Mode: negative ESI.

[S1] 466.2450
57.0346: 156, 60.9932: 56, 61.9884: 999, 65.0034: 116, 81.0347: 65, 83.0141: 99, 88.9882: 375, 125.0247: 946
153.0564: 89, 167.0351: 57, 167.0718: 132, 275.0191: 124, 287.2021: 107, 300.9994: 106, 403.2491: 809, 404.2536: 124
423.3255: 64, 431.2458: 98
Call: Tentative composition C24H36NO8-. CE 27.5.
Annotated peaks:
57.0346 C3H5O-
60.9932 CHO3-
65.0034 C4HO-
81.0347 C5H5O-
83.0141 C4H3O2-
88.9882 C2HO4-
125.0247 C6H5O3-
153.0564 C8H9O3-
167.0351 C8H7O4-
167.0718 C9H11O3-
287.2021 C19H27O2- loss of C5H9NO6

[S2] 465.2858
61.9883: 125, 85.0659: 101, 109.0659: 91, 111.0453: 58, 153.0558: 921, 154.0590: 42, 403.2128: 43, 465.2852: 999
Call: Tentative formulas, best first: C26H41O7- 0.84. Assuming C26H41O7-: peaks explained: 403.2128 C23H31O6-, 153.0558 C8H9O3-, 111.0453 C6H7O2-, 109.0659 C7H9O-, 85.0659 C5H9O-. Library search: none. CE 27.5.

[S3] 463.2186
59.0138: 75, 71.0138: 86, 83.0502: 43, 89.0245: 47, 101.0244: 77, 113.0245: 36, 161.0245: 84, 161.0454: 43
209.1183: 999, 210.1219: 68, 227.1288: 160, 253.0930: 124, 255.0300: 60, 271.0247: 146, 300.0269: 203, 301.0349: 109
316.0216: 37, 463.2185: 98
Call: Likely formula C21H36O11 ([M-H]-, ion C21H35O11-). CE 27.5.
Annotated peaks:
59.0138 C2H3O2-
71.0138 C3H3O2-
83.0502 C5H7O-
89.0245 C3H5O3-
101.0244 C4H5O3-
161.0245 C9H5O3-
161.0454 C6H9O5-
209.1183 C12H17O3-
227.1288 C12H19O4-
253.0930 C9H17O8-
463.2185 precursor

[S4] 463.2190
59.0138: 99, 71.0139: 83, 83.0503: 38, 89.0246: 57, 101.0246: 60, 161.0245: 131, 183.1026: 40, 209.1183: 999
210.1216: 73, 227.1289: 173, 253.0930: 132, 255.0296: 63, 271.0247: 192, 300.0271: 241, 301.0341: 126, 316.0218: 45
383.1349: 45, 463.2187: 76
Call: Likely formula C21H36O11 ([M-H]-, ion C21H35O11-). CE 27.5.
Annotated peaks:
59.0138 C2H3O2-
71.0139 C3H3O2-
89.0246 C3H5O3-
101.0246 C4H5O3-
161.0245 C9H5O3-
183.1026 C10H15O3-
209.1183 C12H17O3-
227.1289 C12H19O4-
253.0930 C9H17O8-
383.1349 C18H23O9- loss of C3H12O2
463.2187 precursor

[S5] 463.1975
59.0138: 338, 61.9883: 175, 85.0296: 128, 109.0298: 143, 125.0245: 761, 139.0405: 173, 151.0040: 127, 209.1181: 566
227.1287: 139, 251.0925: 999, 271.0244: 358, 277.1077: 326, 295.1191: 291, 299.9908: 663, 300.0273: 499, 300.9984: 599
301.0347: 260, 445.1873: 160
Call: Neutral losses: H2O to 445.1873. Small ions: 139.0405 C7H7O3-, 125.0245 C6H5O3-, 109.0298 C6H5O2-, 85.0296 C4H5O2-, 59.0138 C2H3O2-. Formula: undetermined. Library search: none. CE 27.5.

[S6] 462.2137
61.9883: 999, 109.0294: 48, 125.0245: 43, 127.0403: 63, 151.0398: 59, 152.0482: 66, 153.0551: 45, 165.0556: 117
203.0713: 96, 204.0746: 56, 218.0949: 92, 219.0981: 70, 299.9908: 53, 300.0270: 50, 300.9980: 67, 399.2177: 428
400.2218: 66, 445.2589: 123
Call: Tentative composition C24H32NO8-. CE 27.5.
Annotated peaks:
109.0294 C6H5O2-
125.0245 C6H5O3-
127.0403 C6H7O3-
151.0398 C8H7O3-
153.0551 C8H9O3-
165.0556 C9H9O3-
203.0713 C12H11O3-

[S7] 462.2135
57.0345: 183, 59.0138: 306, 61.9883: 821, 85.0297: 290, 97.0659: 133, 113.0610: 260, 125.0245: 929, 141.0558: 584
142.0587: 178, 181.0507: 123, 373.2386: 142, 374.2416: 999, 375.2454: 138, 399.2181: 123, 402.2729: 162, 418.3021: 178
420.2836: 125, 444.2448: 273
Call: Tentative composition C24H32NO8-. CE 27.5.
Annotated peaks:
57.0345 C3H5O-
59.0138 C2H3O2-
85.0297 C4H5O2-
97.0659 C6H9O-
113.0610 C6H9O2-
125.0245 C6H5O3-
141.0558 C7H9O3-
181.0507 C9H9O4-

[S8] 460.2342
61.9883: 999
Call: Tentative composition C25H34NO7-. CE 27.5.

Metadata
Species named by the depositors: Syzygium hancei
MS platform: Q Exactive
Data set: Reference metabolome of Syzygium hancei, several tissues, redundant spectra removed
